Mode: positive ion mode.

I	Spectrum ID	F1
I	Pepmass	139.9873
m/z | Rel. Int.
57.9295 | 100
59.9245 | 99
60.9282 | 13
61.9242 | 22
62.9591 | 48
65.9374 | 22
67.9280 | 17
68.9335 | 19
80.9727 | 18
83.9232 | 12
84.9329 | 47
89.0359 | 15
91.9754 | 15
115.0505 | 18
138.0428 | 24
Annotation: Reads as inorganic or metal-containing ion. This scan alone may not settle the call. Estimated probability 0.76. Retention time: 5.8 min.

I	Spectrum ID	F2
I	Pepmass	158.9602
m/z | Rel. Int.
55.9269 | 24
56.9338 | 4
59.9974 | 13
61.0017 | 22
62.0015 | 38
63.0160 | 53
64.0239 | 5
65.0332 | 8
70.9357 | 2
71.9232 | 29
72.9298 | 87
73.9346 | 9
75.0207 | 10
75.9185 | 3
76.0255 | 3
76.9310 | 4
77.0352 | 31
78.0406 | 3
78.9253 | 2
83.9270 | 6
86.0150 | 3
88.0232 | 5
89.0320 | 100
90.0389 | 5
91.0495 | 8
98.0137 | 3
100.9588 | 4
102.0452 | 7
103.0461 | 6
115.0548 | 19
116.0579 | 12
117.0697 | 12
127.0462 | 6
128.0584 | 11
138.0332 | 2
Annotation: No annotation. Retention time: 5.4 min.

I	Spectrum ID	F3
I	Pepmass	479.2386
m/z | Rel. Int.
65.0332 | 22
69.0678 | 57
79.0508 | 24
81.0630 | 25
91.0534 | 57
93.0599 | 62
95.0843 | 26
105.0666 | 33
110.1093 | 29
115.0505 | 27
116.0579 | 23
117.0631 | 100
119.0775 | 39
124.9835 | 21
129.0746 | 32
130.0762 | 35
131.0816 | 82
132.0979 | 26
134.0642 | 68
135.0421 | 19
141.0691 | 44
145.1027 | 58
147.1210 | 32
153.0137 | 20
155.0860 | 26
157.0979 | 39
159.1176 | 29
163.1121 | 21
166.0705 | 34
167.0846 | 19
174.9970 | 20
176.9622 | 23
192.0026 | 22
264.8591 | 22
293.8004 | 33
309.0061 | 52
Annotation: Ion formula probably C27H36NaO6+. Much of the strong signal is not assigned to this ion. Retention time: 5.6 min.

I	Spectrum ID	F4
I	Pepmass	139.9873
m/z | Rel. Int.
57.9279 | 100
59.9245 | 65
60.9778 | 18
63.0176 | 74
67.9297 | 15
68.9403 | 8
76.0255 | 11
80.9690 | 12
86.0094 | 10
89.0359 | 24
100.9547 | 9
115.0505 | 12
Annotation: Reads as inorganic or metal-containing ion. This scan alone may not settle the call. Estimated probability 0.73. Retention time: 5.8 min.

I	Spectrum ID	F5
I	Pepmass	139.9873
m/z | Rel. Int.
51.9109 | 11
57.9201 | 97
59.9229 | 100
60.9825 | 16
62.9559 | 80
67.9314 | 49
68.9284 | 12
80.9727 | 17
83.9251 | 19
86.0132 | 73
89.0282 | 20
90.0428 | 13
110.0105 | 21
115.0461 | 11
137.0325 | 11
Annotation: Reads as inorganic or metal-containing ion. This scan alone may not settle the call. Estimated probability 0.76. Retention time: 5.8 min.

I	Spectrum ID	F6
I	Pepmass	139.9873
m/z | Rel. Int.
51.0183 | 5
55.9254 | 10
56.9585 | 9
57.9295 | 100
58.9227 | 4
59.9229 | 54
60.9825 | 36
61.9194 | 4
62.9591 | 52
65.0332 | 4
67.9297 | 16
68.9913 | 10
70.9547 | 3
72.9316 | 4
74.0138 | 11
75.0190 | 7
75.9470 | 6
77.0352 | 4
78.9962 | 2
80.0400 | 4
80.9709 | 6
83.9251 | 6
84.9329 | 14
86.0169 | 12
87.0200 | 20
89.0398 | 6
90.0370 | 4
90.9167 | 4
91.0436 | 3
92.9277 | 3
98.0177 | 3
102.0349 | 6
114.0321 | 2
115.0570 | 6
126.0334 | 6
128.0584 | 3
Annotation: Unknown. Retention time: 5.5 min.

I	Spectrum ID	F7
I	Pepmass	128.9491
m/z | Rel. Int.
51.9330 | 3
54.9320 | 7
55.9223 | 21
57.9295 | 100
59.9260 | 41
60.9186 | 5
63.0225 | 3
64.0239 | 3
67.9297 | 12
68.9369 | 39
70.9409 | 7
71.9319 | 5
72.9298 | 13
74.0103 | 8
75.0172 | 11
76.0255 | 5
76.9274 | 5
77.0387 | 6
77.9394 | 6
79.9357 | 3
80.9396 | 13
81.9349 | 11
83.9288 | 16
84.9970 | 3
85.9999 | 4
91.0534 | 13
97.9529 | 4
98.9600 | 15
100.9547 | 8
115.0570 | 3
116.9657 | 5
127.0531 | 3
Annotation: Precursor loses CH3NO to 83.9288. Retention time: 5.9 min.

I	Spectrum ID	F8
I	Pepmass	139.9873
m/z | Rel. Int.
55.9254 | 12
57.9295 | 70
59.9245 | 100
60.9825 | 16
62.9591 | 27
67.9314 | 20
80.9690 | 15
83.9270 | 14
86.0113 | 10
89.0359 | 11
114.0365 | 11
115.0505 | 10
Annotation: Reads as inorganic or metal-containing ion. This scan alone may not settle the call. Estimated probability 0.76. Retention time: 5.9 min.

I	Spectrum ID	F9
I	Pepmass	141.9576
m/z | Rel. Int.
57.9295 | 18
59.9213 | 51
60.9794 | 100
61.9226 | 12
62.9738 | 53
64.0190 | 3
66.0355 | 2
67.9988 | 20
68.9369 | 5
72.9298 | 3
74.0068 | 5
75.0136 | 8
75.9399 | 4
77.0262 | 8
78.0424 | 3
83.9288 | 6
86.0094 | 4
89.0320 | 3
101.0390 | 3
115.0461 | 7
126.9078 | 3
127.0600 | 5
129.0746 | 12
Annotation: Reads as inorganic or metal-containing ion. Estimated probability 0.80. Retention time: 5.4 min.

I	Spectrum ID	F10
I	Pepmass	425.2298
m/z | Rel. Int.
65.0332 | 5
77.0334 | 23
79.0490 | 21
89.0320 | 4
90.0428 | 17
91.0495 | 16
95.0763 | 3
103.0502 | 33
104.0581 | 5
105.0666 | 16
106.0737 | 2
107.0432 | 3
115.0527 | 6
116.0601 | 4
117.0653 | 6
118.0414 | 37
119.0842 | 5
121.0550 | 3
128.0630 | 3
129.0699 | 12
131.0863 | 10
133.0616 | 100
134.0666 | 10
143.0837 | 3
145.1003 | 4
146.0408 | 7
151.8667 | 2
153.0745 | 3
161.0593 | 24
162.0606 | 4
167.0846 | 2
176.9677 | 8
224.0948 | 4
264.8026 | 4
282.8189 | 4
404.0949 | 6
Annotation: Not annotated. Retention time: 5.5 min.

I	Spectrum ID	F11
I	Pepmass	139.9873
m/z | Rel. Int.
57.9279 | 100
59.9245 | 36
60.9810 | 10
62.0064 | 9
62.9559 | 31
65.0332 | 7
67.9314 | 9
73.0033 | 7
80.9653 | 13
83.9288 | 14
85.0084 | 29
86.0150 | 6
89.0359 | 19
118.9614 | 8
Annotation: Reads as inorganic or metal-containing ion. This scan alone may not settle the call. Estimated probability 0.76. Retention time: 5.9 min.

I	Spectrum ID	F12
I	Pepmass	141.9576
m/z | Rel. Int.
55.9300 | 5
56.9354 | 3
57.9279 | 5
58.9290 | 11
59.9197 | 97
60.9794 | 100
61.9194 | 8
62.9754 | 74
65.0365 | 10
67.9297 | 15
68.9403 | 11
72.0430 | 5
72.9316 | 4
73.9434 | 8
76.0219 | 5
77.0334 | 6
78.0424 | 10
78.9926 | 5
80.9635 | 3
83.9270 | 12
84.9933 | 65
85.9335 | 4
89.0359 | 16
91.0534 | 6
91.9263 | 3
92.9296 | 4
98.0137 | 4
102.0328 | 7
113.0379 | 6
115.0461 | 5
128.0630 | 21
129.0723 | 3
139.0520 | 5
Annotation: Reads as inorganic or metal-containing ion. This scan alone may not settle the call. Estimated probability 0.78. Retention time: 5.3 min.

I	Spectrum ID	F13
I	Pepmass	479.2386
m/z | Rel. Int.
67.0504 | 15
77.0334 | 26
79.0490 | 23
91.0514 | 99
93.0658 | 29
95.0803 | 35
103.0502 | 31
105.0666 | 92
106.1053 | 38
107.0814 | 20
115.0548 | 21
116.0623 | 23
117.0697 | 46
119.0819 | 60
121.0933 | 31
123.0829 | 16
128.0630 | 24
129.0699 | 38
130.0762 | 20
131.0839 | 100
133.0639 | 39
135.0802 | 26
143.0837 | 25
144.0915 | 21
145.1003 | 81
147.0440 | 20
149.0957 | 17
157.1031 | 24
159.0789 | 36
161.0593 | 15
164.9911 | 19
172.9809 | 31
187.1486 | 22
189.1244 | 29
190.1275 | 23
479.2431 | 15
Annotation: Ion formula probably C27H36NaO6+. This scan alone may not settle the call. Estimated probability 0.79. Retention time: 5.6 min.
Peak formulas, by exact mass: m/z 115.0548 C9H7+; m/z 117.0697 C9H9+; m/z 129.0699 C10H9+; m/z 133.0639 C9H9O+; m/z 135.0802 C9H11O+; m/z 145.1003 C11H13+; m/z 147.0440 C9H7O2+; m/z 149.0957 C10H13O+; m/z 159.0789 C9H12NaO+; m/z 161.0593 C10H9O2+; m/z 187.1486 C14H19+; m/z 189.1244 C11H18NaO+; m/z 479.2431 C27H36NaO6+ precursor

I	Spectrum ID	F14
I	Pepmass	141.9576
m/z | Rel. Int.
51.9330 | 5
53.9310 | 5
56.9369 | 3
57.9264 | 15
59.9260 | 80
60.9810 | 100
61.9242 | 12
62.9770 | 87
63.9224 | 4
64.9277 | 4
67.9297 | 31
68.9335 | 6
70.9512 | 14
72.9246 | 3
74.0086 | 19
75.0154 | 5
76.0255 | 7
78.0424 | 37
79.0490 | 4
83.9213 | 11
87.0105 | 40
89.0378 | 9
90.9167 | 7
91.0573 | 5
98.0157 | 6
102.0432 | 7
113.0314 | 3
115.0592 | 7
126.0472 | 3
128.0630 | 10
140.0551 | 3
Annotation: Reads as inorganic or metal-containing ion. This scan alone may not settle the call. Estimated probability 0.78. Retention time: 5.3 min.

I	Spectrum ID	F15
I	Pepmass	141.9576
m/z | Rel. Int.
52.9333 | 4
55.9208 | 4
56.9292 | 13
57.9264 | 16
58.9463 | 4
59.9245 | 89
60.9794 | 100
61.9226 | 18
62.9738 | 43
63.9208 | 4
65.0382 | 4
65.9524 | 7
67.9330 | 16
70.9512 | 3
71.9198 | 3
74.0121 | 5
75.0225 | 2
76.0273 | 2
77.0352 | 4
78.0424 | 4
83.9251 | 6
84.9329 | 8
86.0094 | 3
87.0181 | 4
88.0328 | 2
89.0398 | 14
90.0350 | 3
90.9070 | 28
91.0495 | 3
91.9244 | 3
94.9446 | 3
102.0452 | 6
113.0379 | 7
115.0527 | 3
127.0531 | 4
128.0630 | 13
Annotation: Reads as inorganic or metal-containing ion. This scan alone may not settle the call. Estimated probability 0.78. Retention time: 5.4 min.

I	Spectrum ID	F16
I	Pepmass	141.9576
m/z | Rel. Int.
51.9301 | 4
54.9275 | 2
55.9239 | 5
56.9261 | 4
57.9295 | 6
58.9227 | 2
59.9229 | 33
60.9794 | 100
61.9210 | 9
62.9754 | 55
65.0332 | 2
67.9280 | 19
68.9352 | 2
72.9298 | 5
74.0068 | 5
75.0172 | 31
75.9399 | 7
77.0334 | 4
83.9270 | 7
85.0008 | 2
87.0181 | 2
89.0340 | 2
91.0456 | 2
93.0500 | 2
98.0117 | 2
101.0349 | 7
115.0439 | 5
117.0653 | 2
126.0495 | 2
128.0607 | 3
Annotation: Reads as inorganic or metal-containing ion. Estimated probability 0.80. Retention time: 5.3 min.

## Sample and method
Organism or sample type: Tasmannia piperita
Mass spectrometer: Xevo G2 XS Tof
Preparation in this study: Plant extract analysed by UPLC-QTOF (Xevo G2 XS) in data-dependent acquisition mode.
Sample metadata: material: plant extract; method: collision energy ramp 45-60 V
Study: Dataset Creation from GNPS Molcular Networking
